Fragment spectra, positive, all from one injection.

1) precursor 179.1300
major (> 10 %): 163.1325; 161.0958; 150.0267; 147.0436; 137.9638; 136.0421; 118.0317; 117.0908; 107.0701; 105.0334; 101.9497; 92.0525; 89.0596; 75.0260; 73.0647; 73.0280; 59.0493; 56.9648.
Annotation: Unknown. Retention 164 s.

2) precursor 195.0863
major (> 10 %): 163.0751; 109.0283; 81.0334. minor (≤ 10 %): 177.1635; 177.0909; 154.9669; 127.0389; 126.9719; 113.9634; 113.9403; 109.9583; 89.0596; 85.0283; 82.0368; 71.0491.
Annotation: [M+H]+ of C7H14O6; a weak lead is Quebrachitol, COC1C(O)C(O)C(O)C(O)C1O or something close to it. Retention 165 s.
Peaks: 71.0491: C4H7O+; 81.0334: C5H5O+; 85.0283: C4H5O2+; 89.0596: C4H9O2+; 109.0283: C6H5O2+; 127.0389: C6H7O3+
Structure candidates for C7H14O6 [M+H]+, most likely first: Quebrachitol, COC1C(O)C(O)C(O)C(O)C1O 0.30; not listed 0.70

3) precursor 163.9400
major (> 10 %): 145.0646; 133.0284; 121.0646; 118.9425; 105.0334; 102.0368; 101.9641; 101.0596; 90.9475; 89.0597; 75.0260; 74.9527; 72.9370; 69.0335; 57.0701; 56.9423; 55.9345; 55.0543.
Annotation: Likely inorganic or metal-containing ion. This scan alone may not settle the call. Retention 171 s.

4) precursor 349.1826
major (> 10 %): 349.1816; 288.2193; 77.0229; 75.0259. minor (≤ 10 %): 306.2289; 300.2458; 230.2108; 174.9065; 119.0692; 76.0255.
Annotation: Composition C14H30NaO8+; not identified further. Another ion of the same compound would help confirm this. Retention 172 s.

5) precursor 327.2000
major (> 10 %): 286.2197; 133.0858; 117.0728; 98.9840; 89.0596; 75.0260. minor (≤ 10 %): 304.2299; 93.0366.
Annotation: [M+H]+ of C14H30O8: heptaethylene glycol, OCCOCCOCCOCCOCCOCCOCCO. Retention 173 s.

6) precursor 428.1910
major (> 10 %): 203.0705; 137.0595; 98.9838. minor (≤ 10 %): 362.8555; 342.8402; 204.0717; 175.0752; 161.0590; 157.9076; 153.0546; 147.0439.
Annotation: [M+NH4]+ of C20H26O9; a weak lead is COc1cc(C(O)C(CO)Oc2ccc(C(O)C(O)CO)cc2OC)ccc1O or something close to it. Retention 178 s.
Peaks: 137.0595: C8H9O2+; 147.0439: C9H7O2+; 153.0546: C8H9O3+; 161.0590: C10H9O2+; 175.0752: C11H11O2+; 203.0705: C12H11O3+
Structure candidates for C20H26O9 [M+NH4]+, most likely first: COc1cc(C(O)C(CO)Oc2ccc(C(O)C(O)CO)cc2OC)ccc1O 0.31; not listed 0.69

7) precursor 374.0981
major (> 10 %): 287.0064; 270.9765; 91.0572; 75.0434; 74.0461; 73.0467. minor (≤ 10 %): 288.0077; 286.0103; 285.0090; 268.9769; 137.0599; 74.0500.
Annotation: Likely metal adduct ion. Retention 179 s.

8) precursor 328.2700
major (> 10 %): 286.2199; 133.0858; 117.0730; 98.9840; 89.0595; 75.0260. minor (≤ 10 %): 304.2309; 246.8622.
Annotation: Small ions: 89.0595 C4H9O2+. Possible markers: 89.0595 (polyethylene glycol unit). Retention 181 s.

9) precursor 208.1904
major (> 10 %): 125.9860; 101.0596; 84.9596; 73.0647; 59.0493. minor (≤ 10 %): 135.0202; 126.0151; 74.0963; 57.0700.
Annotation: Ion formula probably C10H26NO3+. Another ion of the same compound would help confirm this. Much of the strong signal is not assigned to this ion. Retention 183 s.

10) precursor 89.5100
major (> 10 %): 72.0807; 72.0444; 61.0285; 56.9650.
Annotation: No annotation. Retention 184 s.

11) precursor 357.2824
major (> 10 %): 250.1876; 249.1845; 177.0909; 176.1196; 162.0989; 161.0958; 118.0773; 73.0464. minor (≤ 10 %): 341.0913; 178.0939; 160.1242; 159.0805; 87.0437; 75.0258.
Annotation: Ion formula probably C20H38NO4+. What was isolated is the M+1 isotope of that ion. Retention 189 s.

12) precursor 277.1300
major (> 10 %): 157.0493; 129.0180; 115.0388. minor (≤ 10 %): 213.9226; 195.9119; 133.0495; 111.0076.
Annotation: Tentatively Triethyl citrate, CCOC(=O)CC(O)(CC(=O)OCC)C(=O)OCC (C12H20O7, [M+H]+). Retention 195 s.
Peaks: 111.0076: C5H3O3+; 115.0388: C5H7O3+; 129.0180: C5H5O4+; 133.0495: C5H9O4+; 157.0493: C7H9O4+
Structure candidates for C12H20O7 [M+H]+, most likely first: Triethyl citrate, CCOC(=O)CC(O)(CC(=O)OCC)C(=O)OCC 0.62; triethyl 1-hydroxypropane-1,2,3-tricarboxylate, CCOC(=O)CC(C(=O)OCC)C(O)C(=O)OCC 0.03; 2,5-diethoxy-3-ethoxycarbonyl-5-oxopentanoic acid, CCOC(=O)CC(C(=O)OCC)C(OCC)C(=O)O 0.03; not listed 0.32

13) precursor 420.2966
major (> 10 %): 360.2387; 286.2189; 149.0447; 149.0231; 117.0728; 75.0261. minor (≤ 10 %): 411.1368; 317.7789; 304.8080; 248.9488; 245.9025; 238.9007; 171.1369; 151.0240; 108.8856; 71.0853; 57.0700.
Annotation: Tentative formulas, best first: C22H46NO2S2+ (score 0.73, explains 66%). Top candidate: [M+H]+ of C22H45NO2S2. Assuming C22H46NO2S2+: main product ions: 360.2387 C19H38NOS2+, 286.2189 C16H32NOS+, 171.1369 C10H19O2+, 151.0240 C5H11OS2+, 149.0447 C6H13S2+, 117.0728 C6H13S+, 75.0261 C3H7S+, 71.0853 C5H11+, 57.0700 C4H9+. Retention 196 s.

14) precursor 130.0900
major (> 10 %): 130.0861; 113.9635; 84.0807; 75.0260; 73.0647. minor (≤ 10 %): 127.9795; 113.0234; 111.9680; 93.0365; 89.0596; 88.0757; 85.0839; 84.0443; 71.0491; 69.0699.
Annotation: No annotation. Retention 198 s.

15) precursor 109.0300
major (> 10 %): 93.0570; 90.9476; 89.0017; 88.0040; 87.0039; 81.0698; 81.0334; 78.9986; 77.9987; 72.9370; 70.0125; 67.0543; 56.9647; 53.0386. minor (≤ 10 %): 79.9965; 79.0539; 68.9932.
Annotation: Ion formula probably C6H5O2+. Much of the strong signal is not assigned to this ion. Retention 200 s.

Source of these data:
Organisms in the study include: Bacteria, Fungi
Mass spectrometer: Q Exactive Plus
Preparation in this study: Wood shavings (20 mg) extracted in 50/50 methanol/water overnight; swabs extracted in ethanol; dried and reconstituted in 5% acetonitrile/water with 0.1% formic acid; reverse phase LC-MS/MS on Q Exactive Plus.
Extract: 50% methanol soak
Method: reverse phase LC-MS/MS, Q Exactive Plus
Material: wood shavings extract
Title: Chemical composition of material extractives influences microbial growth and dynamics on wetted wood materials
Keywords: metabolomics, built environment, wood
Accession: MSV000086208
